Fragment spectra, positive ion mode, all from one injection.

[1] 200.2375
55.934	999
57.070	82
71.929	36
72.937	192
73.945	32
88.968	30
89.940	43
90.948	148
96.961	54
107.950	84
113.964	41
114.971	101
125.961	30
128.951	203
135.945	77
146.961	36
Reads as inorganic or metal-containing ion. (p = 0.80). Eluted at 9.3 min.

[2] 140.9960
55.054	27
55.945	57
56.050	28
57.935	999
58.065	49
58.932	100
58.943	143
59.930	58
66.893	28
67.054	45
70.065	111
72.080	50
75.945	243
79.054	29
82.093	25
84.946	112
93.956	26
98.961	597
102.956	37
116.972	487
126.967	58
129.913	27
Reads as inorganic or metal-containing ion. (p = 0.80). Eluted at 9.3 min.

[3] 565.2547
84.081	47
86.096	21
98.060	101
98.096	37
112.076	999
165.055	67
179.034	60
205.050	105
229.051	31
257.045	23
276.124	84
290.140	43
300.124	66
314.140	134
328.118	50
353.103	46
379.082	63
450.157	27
Ranked ion formulas (unconfirmed): C31H37N2O8+, score 0.39. Fragments with one fitting formula: 112.076 C6H10NO+, 98.060 C5H8NO+. Eluted at 9.4 min.

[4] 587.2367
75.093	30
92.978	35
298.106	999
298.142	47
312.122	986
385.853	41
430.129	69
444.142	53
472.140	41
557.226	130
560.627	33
Ranked ion formulas (unconfirmed): C31H36N2NaO8+, score 0.13. Neutral losses: CH2O to 557.226. Eluted at 9.4 min.

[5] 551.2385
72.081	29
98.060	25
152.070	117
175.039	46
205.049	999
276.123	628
Ion C30H35N2O8+, likely [2M+H]+ of C15H17NO4; structure open. Another ion of the same compound would help confirm this. (p = 0.76). Eluted at 9.4 min.

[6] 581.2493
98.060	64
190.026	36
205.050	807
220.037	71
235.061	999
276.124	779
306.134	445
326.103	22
Tentatively COc1cc2c(cc1C1C(C(=O)N3CCCC3)C(c3cc4c(c(OC)c3OC)OCO4)C1C(=O)N1CCCC1)OCO2 or a related isomer (C31H36N2O9, [M+H]+). (p = 0.52). Eluted at 9.4 min.
Candidates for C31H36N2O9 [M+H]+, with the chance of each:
- COc1cc2c(cc1C1C(C(=O)N3CCCC3)C(c3cc4c(c(OC)c3OC)OCO4)C1C(=O)N1CCCC1)OCO2, p=0.46
- not listed, p=0.54

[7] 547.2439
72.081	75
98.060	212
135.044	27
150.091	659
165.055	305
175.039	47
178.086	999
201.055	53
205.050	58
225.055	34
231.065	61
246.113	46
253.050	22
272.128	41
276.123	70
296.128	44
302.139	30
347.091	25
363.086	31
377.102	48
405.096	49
Ion formula probably C31H35N2O7+. (p = 0.57). Eluted at 9.4 min.

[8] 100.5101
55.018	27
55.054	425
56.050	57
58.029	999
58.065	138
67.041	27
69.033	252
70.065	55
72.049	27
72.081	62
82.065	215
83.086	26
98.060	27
Unknown. Eluted at 9.4 min.

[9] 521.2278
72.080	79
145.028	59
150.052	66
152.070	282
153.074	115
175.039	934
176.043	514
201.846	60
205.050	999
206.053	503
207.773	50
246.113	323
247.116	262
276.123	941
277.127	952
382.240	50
Fragments with one fitting formula: 152.070 C8H10NO2+, 72.080 C4H10N+. Eluted at 9.4 min.

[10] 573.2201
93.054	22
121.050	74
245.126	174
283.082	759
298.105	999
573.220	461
Tentatively COc1cc2c(cc1C=CC(=O)N1CCCC1)OCO2 or a related isomer (C15H17NO4, [2M+Na]+). Another ion of the same compound would help confirm this. (p = 0.50). Eluted at 9.4 min.

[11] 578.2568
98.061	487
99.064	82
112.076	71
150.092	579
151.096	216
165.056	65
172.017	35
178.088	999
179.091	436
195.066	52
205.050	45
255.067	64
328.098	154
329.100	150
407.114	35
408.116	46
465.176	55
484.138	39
Fragments with one fitting formula: 112.076 C6H10NO+, 98.061 C5H8NO+. Eluted at 9.5 min.

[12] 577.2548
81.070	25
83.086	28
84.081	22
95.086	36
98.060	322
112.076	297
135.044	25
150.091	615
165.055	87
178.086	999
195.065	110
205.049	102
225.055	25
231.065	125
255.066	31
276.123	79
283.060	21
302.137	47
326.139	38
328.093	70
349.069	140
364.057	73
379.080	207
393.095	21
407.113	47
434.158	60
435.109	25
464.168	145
Ion formula probably C32H37N2O8+. This scan alone may not settle the call. (p = 0.78). Eluted at 9.5 min.

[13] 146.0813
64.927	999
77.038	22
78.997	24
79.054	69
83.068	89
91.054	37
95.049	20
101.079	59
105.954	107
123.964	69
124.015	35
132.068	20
Ion formula probably C6H12NO3+. Some main peaks are unassigned, so the spectrum may be mixed. Eluted at 9.5 min.

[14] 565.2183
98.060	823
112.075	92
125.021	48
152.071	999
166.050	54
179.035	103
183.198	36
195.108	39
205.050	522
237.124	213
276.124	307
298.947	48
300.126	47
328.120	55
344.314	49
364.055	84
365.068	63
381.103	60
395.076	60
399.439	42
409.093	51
Fragments with one fitting formula: 152.071 C8H10NO2+, 112.075 C6H10NO+, 98.060 C5H8NO+. Eluted at 9.5 min.

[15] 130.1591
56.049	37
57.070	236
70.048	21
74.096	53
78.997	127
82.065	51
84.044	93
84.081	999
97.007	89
Fragment formulas: 74.096 C4H12N+, 57.070 C4H9+. Ion formula probably C8H20N+. Some main peaks are unassigned, so the spectrum may be mixed. Eluted at 9.5 min.

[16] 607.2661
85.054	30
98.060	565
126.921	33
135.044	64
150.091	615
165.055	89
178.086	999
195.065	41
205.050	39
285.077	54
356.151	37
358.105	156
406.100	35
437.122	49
Ranked ion formulas (unconfirmed): C33H39N2O9+, score 0.17. Fragments with one fitting formula: 150.091 C9H12NO+, 98.060 C5H8NO+. Eluted at 9.5 min.

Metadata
Source: Piper
Instrument: Orbitrap ID-X
Preparation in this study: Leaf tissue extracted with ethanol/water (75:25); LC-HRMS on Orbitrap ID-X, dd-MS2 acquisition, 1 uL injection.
Extract: ethanol/water 75:25
Material: leaf
Method: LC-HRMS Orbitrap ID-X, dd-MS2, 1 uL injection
Data set: Piper Plants LC-HRMS Screening
Tags: Piper, Plants, DDA Acquisition, Alkaloids
Accession: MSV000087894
